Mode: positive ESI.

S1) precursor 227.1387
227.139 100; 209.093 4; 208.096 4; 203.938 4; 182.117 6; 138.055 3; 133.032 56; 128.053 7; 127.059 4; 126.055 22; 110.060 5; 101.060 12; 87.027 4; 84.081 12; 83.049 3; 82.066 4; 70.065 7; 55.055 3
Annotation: Ion formula probably C11H19N2O3+. Another ion of the same compound would help confirm this. Eluted at 0.8 min.

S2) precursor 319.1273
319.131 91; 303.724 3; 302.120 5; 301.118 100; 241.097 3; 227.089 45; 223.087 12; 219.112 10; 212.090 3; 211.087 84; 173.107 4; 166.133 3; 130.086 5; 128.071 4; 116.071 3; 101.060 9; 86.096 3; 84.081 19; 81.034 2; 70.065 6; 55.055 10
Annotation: Neutral losses: H2O to 301.118. Small ions: 130.086 C6H12NO2+, 101.060 C5H9O2+, 84.081 C5H10N+, 70.065 C4H8N+, 55.055 C4H7+. Possible markers: 84.081 (lysine or pipecolate immonium). Eluted at 0.6 min.

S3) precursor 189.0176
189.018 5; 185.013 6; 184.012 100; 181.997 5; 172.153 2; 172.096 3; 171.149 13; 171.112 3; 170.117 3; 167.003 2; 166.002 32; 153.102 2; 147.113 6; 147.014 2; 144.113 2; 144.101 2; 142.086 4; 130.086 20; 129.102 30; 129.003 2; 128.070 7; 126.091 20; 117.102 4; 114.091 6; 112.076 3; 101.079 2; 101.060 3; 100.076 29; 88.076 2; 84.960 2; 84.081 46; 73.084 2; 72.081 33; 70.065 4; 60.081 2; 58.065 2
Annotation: Not annotated. Eluted at 0.3 min.

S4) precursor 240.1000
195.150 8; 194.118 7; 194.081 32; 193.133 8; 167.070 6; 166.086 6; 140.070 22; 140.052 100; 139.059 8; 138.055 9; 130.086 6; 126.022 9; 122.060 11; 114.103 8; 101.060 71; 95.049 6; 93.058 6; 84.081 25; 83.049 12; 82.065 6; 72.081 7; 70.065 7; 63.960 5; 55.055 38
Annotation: Small ions: 138.055 C7H8NO2+, 122.060 C7H8NO+, 114.103 C5H12N3+, 101.060 C5H9O2+, 95.049 C6H7O+, 84.081 C5H10N+, 83.049 C5H7O+, 82.065 C5H8N+, 72.081 C4H10N+, 70.065 C4H8N+, 55.055 C4H7+. Possible markers: 84.081 (lysine or pipecolate immonium). Eluted at 0.7 min.

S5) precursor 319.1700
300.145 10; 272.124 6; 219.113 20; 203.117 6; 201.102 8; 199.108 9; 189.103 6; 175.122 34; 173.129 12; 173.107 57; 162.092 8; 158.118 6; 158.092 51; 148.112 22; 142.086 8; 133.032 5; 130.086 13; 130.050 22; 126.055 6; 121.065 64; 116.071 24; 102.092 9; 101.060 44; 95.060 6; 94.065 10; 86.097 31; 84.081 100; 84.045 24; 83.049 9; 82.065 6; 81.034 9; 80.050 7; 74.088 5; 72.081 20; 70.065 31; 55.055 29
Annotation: Small ions: 173.107 C11H13N2+, 158.118 C8H16NO2+, 148.112 C10H14N+, 130.086 C6H12NO2+, 130.050 C5H8NO3+, 126.055 C6H8NO2+, 121.065 C8H9O+, 116.071 C5H10NO2+, 102.092 C5H12NO+, 101.060 C5H9O2+, 95.060 C5H7N2+, 94.065 C6H8N+, 86.097 C5H12N+, 84.081 C5H10N+, 84.045 C4H6NO+, 83.049 C5H7O+, 82.065 C5H8N+, 81.034 C5H5O+, 80.050 C5H6N+, 72.081 C4H10N+, 70.065 C4H8N+, 55.055 C4H7+. Possible markers: 86.097 (leucine or isoleucine immonium), 84.081 (lysine or pipecolate immonium), 84.045 (glutamate or glutamine fragment). Eluted at 0.5 min.

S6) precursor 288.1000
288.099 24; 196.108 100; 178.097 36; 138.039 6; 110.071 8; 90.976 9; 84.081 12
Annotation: Small ions: 110.071 C5H8N3+, 84.081 C5H10N+. Formula candidates: C11H18N3O4S+ 0.39. Eluted at 0.8 min.

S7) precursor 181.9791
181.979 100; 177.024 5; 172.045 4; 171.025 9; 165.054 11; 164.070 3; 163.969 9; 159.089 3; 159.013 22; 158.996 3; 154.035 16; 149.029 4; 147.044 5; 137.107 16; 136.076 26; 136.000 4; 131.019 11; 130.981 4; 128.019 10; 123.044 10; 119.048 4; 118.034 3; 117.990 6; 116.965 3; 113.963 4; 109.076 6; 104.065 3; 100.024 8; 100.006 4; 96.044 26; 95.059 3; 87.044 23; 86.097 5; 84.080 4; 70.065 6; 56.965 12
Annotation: Neutral losses: H2O to 163.969. Eluted at 0.3 min.

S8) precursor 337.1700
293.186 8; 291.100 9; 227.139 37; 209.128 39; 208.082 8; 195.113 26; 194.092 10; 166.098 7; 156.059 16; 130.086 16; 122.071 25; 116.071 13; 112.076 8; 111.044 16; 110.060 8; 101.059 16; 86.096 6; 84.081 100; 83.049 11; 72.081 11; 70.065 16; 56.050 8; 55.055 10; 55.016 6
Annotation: Small ions: 166.098 C8H12N3O+, 130.086 C6H12NO2+, 122.071 C6H8N3+, 116.071 C5H10NO2+, 112.076 C6H10NO+, 110.060 C6H8NO+, 86.096 C5H12N+, 84.081 C5H10N+, 83.049 C5H7O+, 72.081 C4H10N+, 70.065 C4H8N+, 56.050 C3H6N+, 55.055 C4H7+. Possible markers: 84.081 (lysine or pipecolate immonium), 70.065 (proline immonium). Eluted at 0.5 min.

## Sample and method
Organism: Rattus norvegicus
Mass spectrometer: Q Exactive
Preparation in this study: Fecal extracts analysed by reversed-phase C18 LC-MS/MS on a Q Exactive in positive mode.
Treatment: control diet
Material: feces
Title: ONR Primary - Rat - fecal
Tags: ONR, Stool, metabolomics, sleep, GNPS
